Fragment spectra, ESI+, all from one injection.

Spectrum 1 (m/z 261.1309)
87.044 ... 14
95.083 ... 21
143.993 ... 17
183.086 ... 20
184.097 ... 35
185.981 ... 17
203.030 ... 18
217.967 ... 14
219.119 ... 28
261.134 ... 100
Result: Losses from the precursor: C2H2O to 219.119. No formula scored well. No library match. tR 5.8 min.

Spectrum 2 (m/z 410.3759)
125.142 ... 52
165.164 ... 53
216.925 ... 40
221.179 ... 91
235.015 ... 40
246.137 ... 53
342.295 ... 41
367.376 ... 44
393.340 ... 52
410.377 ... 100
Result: No formula scored well. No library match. tR 8.7 min.

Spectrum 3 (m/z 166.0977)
79.051 ... 3
83.060 ... 3 "C4H7N2+ (C4H5NO lost)"
99.948 ... 3
123.075 ... 3
123.899 ... 2
124.087 ... 50 "C6H10N3+ (C2H2O lost)"
125.071 ... 8 "C6H9N2O+ (C2H3N lost)"
125.086 ... 5
149.082 ... 4
166.098 ... 100 "precursor"
Result: Likely formula C8H11N3O ([M+H]+, ion C8H12N3O+). This scan alone may not settle the call. tR 9.3 min.

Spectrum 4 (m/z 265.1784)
148.087 ... 21 "C8H10N3+"
161.970 ... 16
165.113 ... 55 "C8H13N4+"
165.197 ... 14
166.096 ... 32
192.015 ... 13
206.140 ... 100 "C10H16N5+ (C2H5NO lost)"
207.126 ... 78 "C10H15N4O+ (C2H6N2 lost)"
208.126 ... 29
265.176 ... 41 "precursor"
Result: Best ion formula, uncertain: C12H21N6O+. Another ion of the same compound would help confirm this. tR 10.0 min.

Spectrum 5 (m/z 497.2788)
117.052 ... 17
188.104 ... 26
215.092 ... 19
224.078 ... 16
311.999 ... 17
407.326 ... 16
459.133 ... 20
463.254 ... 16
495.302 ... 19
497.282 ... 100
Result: Best ion formula, uncertain: C28H43NaO4P+. Another ion of the same compound would help confirm this. Much of the strong signal is not assigned to this ion. tR 7.8 min.

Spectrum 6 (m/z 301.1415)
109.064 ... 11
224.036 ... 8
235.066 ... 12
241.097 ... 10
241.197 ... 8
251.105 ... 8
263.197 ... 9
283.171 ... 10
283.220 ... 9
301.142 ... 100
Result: Ion formula C16H22NaO4+; adduct and structure open. Another ion of the same compound would help confirm this. tR 6.4 min.

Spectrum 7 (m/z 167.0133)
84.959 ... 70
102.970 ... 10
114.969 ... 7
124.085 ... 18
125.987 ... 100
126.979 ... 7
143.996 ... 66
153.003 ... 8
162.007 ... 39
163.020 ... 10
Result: Probably not a sample metabolite as such: manganese adduct ion, MnC6H10NO+. tR 10.0 min.

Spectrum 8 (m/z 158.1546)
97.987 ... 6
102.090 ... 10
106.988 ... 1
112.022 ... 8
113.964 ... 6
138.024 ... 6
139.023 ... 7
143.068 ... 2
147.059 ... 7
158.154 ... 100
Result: Best ion formula, uncertain: C9H20NO+. tR 4.5 min.

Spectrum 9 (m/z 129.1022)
87.091 ... 8 "C4H11N2+ (C2H2O lost)"
120.917 ... 1
129.102 ... 100 "precursor"
Result: Likely formula C6H12N2O ([M+H]+, ion C6H13N2O+). This scan alone may not settle the call. tR 8.9 min.

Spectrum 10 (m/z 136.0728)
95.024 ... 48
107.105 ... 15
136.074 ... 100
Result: Best ion formula, uncertain: C6H11NNaO+. Another ion of the same compound would help confirm this. tR 1.6 min.

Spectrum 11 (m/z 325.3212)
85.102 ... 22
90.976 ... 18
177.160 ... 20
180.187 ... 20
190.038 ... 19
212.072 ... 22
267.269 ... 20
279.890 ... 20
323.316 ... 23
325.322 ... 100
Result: No formula scored well. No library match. tR 8.2 min.

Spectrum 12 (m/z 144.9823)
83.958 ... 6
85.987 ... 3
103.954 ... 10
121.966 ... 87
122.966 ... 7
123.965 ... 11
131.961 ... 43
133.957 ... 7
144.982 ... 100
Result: Likely inorganic or metal-containing ion. tR 9.1 min.

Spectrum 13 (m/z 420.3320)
89.062 ... 9
162.902 ... 8
171.139 ... 100 "C10H19O2+"
171.165 ... 10
172.139 ... 13
304.948 ... 8
359.246 ... 10
376.319 ... 12
399.204 ... 9
420.333 ... 15 "precursor"
Result: Likely Triethylene glycol bis(2-ethylhexanoate), CCCCC(CC)C(=O)OCCOCCOCCOC(=O)C(CC)CCCC or a close isomer (C22H42O6, [M+NH4]+). tR 7.6 min.
Possible structures for C22H42O6 [M+NH4]+ (probability): Triethylene glycol bis(2-ethylhexanoate), CCCCC(CC)C(=O)OCCOCCOCCOC(=O)C(CC)CCCC, p=43% | 2-[2-(2-octanoyloxyethoxy)ethoxy]ethyl octanoate, CCCCCCCC(=O)OCCOCCOCCOC(=O)CCCCCCC, p=3% | something else, p=54%

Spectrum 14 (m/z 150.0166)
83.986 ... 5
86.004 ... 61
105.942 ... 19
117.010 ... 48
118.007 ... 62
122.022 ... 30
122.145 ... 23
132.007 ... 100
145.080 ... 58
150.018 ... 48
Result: Losses from the precursor: H2O to 132.007, CO to 122.022. No formula scored well. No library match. tR 3.4 min.

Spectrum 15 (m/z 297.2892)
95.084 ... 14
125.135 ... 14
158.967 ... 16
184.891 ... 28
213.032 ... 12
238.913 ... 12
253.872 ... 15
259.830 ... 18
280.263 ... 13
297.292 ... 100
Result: Losses from the precursor: NH3 to 280.263. No formula scored well. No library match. tR 9.3 min.

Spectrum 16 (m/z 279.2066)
160.987 ... 4
164.122 ... 5
175.152 ... 4
203.143 ... 4 "C14H19O+ (C2H8N2O lost)"
219.174 ... 100 "C15H23O+ (CH4N2O lost)"
220.178 ... 20
221.182 ... 5
224.154 ... 4
234.873 ... 4
279.209 ... 29 "precursor"
Result: Best ion formula, uncertain: C16H27N2O2+. Class: Benzene and substituted derivatives. tR 5.7 min.

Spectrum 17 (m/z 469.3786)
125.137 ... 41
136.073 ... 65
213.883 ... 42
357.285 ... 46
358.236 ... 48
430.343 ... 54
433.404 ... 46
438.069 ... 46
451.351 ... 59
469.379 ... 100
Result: Losses from the precursor: HCl to 433.404. No formula scored well. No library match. tR 7.5 min.

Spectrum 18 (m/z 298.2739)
89.065 ... 7
95.087 ... 8
123.115 ... 7
137.132 ... 7 "C10H17+"
239.238 ... 50 "C16H31O+ (C2H5NO lost)"
240.242 ... 13
257.248 ... 100 "C16H33O2+ (C2H3N lost)"
258.252 ... 20
275.259 ... 31
275.309 ... 7
Result: Ion formula C18H36NO2+; adduct and structure open. This scan alone may not settle the call. tR 7.8 min.

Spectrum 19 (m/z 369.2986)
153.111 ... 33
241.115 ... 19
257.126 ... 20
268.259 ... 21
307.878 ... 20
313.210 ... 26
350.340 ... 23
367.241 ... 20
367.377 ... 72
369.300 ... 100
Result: Best ion formula, uncertain: C20H42NaO4+. Another ion of the same compound would help confirm this. Much of the strong signal is not assigned to this ion. tR 7.6 min.

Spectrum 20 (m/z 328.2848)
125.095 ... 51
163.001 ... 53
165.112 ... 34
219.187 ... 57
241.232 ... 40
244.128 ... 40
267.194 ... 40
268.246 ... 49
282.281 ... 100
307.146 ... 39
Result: Ion formula C19H38NO3+; adduct and structure open. Much of the strong signal is not assigned to this ion. tR 6.9 min.

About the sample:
Acquired on: maXis
Method: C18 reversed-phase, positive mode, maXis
Run type: blank
Dataset: Skin of the Hadza - C18-LC-MS/MS Positive Polarity
MassIVE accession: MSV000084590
